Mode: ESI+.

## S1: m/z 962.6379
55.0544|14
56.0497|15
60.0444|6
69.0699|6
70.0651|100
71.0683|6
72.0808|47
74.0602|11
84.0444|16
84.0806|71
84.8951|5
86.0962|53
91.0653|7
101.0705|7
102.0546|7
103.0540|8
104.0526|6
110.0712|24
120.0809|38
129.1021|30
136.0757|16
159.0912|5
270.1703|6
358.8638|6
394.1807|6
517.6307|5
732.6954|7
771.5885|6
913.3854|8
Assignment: Fragments with one fitting formula: 159.0912 C10H11N2+, 136.0757 C8H10NO+, 129.1021 C6H13N2O+, 120.0809 C8H10N+, 110.0712 C5H8N3+, 103.0540 C8H7+, 102.0546 C4H8NO2+, 101.0705 C4H9N2O+, 86.0962 C5H12N+, 84.0806 C5H10N+, 84.0444 C4H6NO+, 74.0602 C3H8NO+, 72.0808 C4H10N+, 70.0651 C4H8N+, 69.0699 C5H9+, 60.0444 C2H6NO+, 56.0497 C3H6N+, 55.0544 C4H7+. Retention 5.0 min.

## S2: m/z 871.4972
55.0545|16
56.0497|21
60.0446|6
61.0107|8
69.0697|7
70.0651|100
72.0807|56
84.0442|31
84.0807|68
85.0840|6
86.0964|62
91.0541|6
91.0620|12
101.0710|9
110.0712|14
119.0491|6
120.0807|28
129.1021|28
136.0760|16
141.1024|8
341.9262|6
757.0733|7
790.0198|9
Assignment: Fragments with one fitting formula: 141.1024 C7H13N2O+, 136.0760 C8H10NO+, 129.1021 C6H13N2O+, 120.0807 C8H10N+, 110.0712 C5H8N3+, 101.0710 C4H9N2O+, 91.0541 C7H7+, 86.0964 C5H12N+, 84.0807 C5H10N+, 84.0442 C4H6NO+, 72.0807 C4H10N+, 70.0651 C4H8N+, 69.0697 C5H9+, 60.0446 C2H6NO+, 56.0497 C3H6N+, 55.0545 C4H7+. Retention 5.0 min.

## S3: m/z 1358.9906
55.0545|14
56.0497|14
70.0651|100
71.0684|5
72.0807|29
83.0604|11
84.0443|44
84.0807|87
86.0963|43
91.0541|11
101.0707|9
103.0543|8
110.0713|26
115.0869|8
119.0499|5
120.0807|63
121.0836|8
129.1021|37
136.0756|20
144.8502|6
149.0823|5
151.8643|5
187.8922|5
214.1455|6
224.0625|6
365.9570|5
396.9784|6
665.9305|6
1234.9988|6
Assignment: Fragments with one fitting formula: 149.0823 C7H9N4+, 136.0756 C8H10NO+, 129.1021 C6H13N2O+, 120.0807 C8H10N+, 115.0869 C5H11N2O+, 110.0713 C5H8N3+, 103.0543 C8H7+, 101.0707 C4H9N2O+, 91.0541 C7H7+, 86.0963 C5H12N+, 84.0807 C5H10N+, 84.0443 C4H6NO+, 83.0604 C4H7N2+, 72.0807 C4H10N+, 70.0651 C4H8N+, 56.0497 C3H6N+, 55.0545 C4H7+. Retention 5.0 min.

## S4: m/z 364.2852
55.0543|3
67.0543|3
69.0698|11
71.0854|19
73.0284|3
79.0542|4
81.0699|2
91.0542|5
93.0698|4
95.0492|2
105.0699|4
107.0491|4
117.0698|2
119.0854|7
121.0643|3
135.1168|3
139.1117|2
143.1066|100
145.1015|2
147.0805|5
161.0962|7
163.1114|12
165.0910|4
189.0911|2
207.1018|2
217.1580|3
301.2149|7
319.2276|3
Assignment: Ion formula probably C22H38NO3+. Confidence 0.59. Retention 7.6 min.
Peaks:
  301.2149 C20H29O2+ (loss of C2H9NO)
  165.0910 C10H13O2+
  163.1114 C11H15O+
  161.0962 C11H13O+
  147.0805 C10H11O+
  143.1066 C8H15O2+
  119.0854 C9H11+
  105.0699 C8H9+
  91.0542 C7H7+
  71.0854 C5H11+
  69.0698 C5H9+

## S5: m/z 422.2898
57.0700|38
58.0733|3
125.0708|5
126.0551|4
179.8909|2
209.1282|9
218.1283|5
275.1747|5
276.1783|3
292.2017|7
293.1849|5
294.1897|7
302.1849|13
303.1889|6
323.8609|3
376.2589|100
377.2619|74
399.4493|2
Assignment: Fragments with one fitting formula: 125.0708 C6H9N2O+, 57.0700 C4H9+. Retention 6.4 min.

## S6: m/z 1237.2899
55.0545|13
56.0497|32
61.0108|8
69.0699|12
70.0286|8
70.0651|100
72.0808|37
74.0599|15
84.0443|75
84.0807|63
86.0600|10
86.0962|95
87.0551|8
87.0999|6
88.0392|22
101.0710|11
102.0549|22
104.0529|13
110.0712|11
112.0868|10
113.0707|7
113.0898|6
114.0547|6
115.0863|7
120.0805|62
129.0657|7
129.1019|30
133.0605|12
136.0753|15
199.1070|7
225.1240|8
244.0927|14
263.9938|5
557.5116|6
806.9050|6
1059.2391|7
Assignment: Fragments with one fitting formula: 136.0753 C8H10NO+, 129.1019 C6H13N2O+, 129.0657 C5H9N2O2+, 120.0805 C8H10N+, 115.0863 C5H11N2O+, 114.0547 C5H8NO2+, 113.0707 C5H9N2O+, 112.0868 C5H10N3+, 110.0712 C5H8N3+, 102.0549 C4H8NO2+, 101.0710 C4H9N2O+, 88.0392 C3H6NO2+, 87.0551 C3H7N2O+, 86.0962 C5H12N+, 86.0600 C4H8NO+, 84.0807 C5H10N+, 84.0443 C4H6NO+, 74.0599 C3H8NO+, 72.0808 C4H10N+, 70.0651 C4H8N+, 70.0286 C3H4NO+, 69.0699 C5H9+, 56.0497 C3H6N+, 55.0545 C4H7+. Retention 5.2 min.

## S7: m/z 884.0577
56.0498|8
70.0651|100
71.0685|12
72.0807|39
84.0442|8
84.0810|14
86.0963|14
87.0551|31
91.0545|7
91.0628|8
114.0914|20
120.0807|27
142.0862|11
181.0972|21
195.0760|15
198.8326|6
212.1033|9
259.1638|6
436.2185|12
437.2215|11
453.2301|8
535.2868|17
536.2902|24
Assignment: Fragments with one fitting formula: 142.0862 C7H12NO2+, 120.0807 C8H10N+, 114.0914 C6H12NO+, 91.0545 C7H7+, 87.0551 C3H7N2O+, 86.0963 C5H12N+, 84.0810 C5H10N+, 84.0442 C4H6NO+, 72.0807 C4H10N+, 70.0651 C4H8N+, 56.0498 C3H6N+. Retention 5.4 min.

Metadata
Organism or sample type: Mus musculus
Instrument: Q Exactive
Sample: extract: 70% methanol; material: jejunum; genotype: wild type
Title: BAAT knockout mouse metabolome
